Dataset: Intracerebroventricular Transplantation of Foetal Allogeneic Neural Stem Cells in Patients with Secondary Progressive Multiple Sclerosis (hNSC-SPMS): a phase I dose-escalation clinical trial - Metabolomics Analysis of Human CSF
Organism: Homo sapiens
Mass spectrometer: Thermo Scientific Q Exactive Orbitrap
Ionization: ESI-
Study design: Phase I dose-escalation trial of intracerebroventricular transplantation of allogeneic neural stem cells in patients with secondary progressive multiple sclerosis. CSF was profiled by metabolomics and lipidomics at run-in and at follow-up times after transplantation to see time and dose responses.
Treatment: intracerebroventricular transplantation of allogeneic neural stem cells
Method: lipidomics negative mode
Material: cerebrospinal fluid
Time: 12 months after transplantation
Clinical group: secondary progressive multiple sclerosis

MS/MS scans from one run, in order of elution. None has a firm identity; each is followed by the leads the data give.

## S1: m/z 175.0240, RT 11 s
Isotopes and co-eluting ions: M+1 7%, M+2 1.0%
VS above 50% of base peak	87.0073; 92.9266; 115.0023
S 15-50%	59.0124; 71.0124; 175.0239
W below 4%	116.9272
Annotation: The ion is C6H7O6-. A better scan would help confirm this.

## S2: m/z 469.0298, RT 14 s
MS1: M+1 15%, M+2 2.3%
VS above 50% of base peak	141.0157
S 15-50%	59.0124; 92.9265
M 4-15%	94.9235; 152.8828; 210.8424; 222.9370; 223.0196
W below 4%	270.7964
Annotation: Likely salt cluster ion: C12H18O12Na5-. Estimated probability 0.92.

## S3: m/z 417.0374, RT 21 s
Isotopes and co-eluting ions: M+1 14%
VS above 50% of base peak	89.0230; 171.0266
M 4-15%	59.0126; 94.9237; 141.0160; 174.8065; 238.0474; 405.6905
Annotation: Formula candidates: C13H15N4O8P2- (score 0.69, explains 76%). Top candidate: [M-H]- of C13H16N4O8P2.

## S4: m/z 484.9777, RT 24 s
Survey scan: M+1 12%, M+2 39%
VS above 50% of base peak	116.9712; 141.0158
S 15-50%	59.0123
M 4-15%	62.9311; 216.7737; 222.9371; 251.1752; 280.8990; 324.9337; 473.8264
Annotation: Likely inorganic or metal-containing ion. Estimated probability 0.80.

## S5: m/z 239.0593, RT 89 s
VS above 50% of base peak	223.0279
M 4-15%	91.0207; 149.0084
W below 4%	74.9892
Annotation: Formula candidates: C11H12ClN2O2- (score 0.66, explains 81%). Top candidate: [M-H]- of C11H13ClN2O2.

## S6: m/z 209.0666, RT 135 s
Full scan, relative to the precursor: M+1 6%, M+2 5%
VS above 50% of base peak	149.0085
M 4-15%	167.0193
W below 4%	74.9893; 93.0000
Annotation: Formula candidates: C6H8F3N4O- (score 0.72, explains 73%). Top candidate: [M-H]- of C6H9F3N4O.

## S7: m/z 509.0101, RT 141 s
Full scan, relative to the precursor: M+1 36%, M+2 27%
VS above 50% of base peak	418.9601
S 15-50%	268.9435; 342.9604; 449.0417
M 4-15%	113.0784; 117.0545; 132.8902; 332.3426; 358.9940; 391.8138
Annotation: Likely inorganic or metal-containing ion. Estimated probability 0.80.

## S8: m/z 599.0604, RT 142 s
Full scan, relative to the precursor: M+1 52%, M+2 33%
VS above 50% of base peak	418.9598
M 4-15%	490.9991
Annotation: Likely inorganic or metal-containing ion. Estimated probability 0.65.

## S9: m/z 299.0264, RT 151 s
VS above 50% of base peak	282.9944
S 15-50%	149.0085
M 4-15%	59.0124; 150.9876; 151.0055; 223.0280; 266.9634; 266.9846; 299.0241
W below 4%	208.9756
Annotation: Formula candidates: C12H12ClN2O3S- (score 0.19, explains 64%).

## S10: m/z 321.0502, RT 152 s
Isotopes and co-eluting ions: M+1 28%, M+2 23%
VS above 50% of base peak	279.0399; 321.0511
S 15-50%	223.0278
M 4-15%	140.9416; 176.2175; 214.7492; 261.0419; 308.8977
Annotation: Losses from the precursor: C2H2O to 279.0399.

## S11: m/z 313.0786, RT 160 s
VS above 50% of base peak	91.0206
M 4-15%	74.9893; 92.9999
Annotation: Formula candidates: C14H18ClN2O2S- (score 0.16, explains 89%).

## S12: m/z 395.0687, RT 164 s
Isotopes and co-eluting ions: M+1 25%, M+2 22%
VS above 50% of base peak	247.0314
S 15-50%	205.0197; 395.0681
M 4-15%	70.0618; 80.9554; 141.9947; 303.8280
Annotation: Formula candidates: C11H23O11S2- (score 0.61, explains 71%).

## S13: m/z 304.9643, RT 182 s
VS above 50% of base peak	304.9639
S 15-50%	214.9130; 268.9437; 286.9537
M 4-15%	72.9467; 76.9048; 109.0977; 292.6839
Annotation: Likely inorganic or metal-containing ion. Estimated probability 0.80.

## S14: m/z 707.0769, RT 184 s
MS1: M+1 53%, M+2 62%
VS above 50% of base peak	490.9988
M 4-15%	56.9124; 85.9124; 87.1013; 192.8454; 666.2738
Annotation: Formula candidates: C29H23O21- (score 0.15, explains 47%).

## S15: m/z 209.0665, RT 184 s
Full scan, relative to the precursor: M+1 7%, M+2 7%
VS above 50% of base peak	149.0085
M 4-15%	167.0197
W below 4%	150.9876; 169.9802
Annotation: Formula candidates: C6H8F3N4O- (score 0.63, explains 63%). Top candidate: [M-H]- of C6H9F3N4O.

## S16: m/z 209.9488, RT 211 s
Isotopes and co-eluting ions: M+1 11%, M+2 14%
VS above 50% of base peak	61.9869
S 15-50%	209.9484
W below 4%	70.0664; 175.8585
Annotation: Likely inorganic or metal-containing ion. Estimated probability 0.65.
